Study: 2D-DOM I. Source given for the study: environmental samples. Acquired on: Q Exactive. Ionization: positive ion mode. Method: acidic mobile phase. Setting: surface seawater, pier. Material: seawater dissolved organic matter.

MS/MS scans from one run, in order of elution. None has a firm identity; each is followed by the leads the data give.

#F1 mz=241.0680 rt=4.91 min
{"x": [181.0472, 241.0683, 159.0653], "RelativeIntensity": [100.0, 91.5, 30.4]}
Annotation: Mass differences fit C2H4O2 to 181.0472. Tentatively triacetin, CC(=O)OCC(COC(C)=O)OC(C)=O (C9H14O6, [M+Na]+). Class: Glycerolipids.
Chance of each structure for C9H14O6 [M+Na]+: triacetin, CC(=O)OCC(COC(C)=O)OC(C)=O, p=62%; none of these, p=38%

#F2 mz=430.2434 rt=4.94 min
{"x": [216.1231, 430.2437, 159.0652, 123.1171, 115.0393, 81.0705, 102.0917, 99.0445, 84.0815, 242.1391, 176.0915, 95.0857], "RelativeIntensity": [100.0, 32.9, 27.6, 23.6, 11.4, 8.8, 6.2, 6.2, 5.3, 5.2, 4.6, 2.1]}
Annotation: [M+H]+ of C21H35NO8, probably COC(=O)CCC(=O)OCCN1C(C)(C)CC(OC(=O)CCC(=O)OC)CC1(C)C. Class: Carboxylic acids and derivatives.
Chance of each structure for C21H35NO8 [M+H]+: COC(=O)CCC(=O)OCCN1C(C)(C)CC(OC(=O)CCC(=O)OC)CC1(C)C, p=78%; none of these, p=22%

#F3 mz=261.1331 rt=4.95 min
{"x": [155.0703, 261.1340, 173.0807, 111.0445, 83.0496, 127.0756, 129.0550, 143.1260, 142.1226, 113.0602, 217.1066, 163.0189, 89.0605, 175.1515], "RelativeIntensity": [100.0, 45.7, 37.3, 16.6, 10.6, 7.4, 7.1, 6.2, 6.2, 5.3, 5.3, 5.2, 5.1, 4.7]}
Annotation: Reads as magnesium adduct ion (MgC12H19N3O2+).

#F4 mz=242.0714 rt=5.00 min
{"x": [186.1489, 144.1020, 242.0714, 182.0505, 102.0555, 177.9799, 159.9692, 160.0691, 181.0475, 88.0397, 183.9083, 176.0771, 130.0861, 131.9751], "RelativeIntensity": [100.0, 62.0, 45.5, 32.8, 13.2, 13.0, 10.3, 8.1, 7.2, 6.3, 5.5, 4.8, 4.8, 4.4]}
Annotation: Mass differences fit C2H4O2 to 182.0505. Best ion formula, uncertain: C9H14NaO6+. What was isolated is the M+1 isotope of that ion.

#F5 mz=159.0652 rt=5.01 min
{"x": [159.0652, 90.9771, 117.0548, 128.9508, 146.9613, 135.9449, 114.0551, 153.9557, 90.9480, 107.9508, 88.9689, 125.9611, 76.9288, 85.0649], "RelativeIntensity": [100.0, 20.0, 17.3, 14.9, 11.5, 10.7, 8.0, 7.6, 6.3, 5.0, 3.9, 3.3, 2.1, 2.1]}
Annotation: Mass differences fit C2H2O to 117.0548, C2H2O3 to 85.0649. Best ion formula, uncertain: C7H11O4+. This scan alone may not settle the call.

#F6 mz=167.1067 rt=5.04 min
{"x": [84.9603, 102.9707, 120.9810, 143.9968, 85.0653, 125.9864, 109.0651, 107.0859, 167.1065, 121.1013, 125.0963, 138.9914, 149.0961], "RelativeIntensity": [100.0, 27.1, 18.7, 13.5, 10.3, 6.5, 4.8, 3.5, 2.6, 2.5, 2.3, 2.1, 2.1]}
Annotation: Best ion formula, uncertain: C10H15O2+. Some main peaks are unassigned, so the spectrum may be mixed.

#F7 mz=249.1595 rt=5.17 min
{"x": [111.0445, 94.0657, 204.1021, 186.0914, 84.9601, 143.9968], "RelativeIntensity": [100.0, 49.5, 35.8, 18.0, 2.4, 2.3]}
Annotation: Mass differences fit C2H7N to 204.1021. Best ion formula, uncertain: C14H21N2O2+.

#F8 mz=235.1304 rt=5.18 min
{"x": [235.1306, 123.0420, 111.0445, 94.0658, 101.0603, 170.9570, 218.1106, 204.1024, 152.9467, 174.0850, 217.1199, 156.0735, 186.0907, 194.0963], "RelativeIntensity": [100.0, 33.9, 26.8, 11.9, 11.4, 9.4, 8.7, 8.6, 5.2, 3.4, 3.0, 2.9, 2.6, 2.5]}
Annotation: Likely formula C12H20O3 ([M+Na]+, ion C12H20NaO3+).

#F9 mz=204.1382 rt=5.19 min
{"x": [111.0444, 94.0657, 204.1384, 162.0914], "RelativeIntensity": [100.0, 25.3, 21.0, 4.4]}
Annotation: Best ion formula, uncertain: C13H18NO+. Some main peaks are unassigned, so the spectrum may be mixed.

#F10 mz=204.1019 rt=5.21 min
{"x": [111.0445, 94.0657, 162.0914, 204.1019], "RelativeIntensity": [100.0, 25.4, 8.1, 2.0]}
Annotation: Likely formula C12H13NO2 ([M+H]+, ion C12H14NO2+).

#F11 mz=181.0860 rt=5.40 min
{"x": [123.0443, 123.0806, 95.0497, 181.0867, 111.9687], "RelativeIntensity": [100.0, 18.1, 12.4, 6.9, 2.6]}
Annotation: Likely formula C10H12O3 ([M+H]+, ion C10H13O3+).

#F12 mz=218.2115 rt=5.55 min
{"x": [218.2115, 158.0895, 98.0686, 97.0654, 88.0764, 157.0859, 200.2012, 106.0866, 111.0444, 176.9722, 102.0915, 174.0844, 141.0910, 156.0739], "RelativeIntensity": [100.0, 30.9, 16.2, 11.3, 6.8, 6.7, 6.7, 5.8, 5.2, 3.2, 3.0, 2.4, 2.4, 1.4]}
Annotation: Mass differences fit H2O to 200.2012. Ion formula C12H28NO2+; adduct and structure open.

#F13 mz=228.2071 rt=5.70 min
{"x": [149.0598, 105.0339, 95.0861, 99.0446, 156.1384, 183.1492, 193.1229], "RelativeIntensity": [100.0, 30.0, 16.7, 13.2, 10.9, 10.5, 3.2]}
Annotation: Mass differences fit C2H7N to 183.1492. Best ion formula, uncertain: C12H26N3O+. This scan alone may not settle the call. Some main peaks are unassigned, so the spectrum may be mixed.

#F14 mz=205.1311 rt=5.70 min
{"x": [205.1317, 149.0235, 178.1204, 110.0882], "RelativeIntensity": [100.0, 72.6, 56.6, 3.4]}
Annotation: Mass differences fit HCN to 178.1204. Ion formula C10H18N2NaO+; adduct and structure open. This scan alone may not settle the call.

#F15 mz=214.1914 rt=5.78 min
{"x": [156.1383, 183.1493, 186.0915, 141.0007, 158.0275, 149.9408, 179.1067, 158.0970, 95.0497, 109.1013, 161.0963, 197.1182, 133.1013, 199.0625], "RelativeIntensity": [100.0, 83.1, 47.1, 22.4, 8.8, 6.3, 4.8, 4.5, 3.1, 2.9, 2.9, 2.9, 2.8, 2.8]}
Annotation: Mass differences fit CH5N to 183.1493. Fragments with one fitting formula: 156.1383 C9H18NO+.
